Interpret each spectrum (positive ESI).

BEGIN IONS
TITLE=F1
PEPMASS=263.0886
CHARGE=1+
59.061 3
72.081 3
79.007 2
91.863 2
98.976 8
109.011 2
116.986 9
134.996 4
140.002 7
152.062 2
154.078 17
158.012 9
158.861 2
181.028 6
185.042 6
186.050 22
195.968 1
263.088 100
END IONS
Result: Ion formula probably C18H15S+. Eluted at 281 s. Collision energy 35.

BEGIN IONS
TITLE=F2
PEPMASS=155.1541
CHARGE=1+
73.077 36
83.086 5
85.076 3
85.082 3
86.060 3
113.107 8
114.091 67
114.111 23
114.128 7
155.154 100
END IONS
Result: Composition C9H19N2+; not identified further. The spectrum may be mixed. Eluted at 282 s. Collision energy 35.

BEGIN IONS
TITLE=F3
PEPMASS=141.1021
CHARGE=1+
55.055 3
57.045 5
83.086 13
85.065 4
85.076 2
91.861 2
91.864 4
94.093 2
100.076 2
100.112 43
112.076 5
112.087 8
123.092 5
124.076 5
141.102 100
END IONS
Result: Ion formula probably C7H13N2O+. The spectrum may be mixed. Eluted at 283 s. Collision energy 35.

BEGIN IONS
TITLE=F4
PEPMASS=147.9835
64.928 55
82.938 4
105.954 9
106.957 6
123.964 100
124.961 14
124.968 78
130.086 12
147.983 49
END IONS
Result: Reads as inorganic or metal-containing ion. Eluted at 286 s. Collision energy 35.

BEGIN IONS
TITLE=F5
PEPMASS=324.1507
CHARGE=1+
201.046 6 C12H10OP+
219.057 26
279.093 100 C18H16OP+
END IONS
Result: Ion formula probably C20H23NOP+. Eluted at 288 s. Collision energy 35.

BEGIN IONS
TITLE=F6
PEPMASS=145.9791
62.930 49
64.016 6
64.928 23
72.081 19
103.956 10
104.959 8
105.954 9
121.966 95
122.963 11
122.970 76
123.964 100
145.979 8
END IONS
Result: Reads as inorganic or metal-containing ion. The spectrum may be mixed. Eluted at 293 s. Collision energy 35.

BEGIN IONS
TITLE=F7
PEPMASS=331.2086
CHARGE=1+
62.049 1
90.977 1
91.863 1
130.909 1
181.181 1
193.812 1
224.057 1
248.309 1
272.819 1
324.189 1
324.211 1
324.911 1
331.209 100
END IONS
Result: Composition C15H32NaO6+; not identified further. This ion alone may not settle the call. Eluted at 297 s. Collision energy 35.

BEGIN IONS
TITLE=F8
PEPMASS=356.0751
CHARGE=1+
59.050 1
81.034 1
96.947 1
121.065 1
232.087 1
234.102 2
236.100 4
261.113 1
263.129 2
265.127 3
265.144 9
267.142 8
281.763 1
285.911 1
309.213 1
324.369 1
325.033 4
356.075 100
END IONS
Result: Mass differences fit CH5N to 325.033. Fragments with one fitting formula: 121.065 C8H9O+, 81.034 C5H5O+. Formula: undetermined. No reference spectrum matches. Eluted at 303 s. Collision energy 35.

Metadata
Instrument: Thermo Q Exactive Orbitrap
Study design: Retinal metabolite changes in transgenic Xenopus laevis after optic nerve crush injury, compared with sham surgery and uninjured contralateral controls. Retinas were sampled 12 and 27 days after injury, with pooled retinas per sample.
Run type: blank
Title: Metabolomic analysis of Axon Regeneration in Xenopus laevis Retina
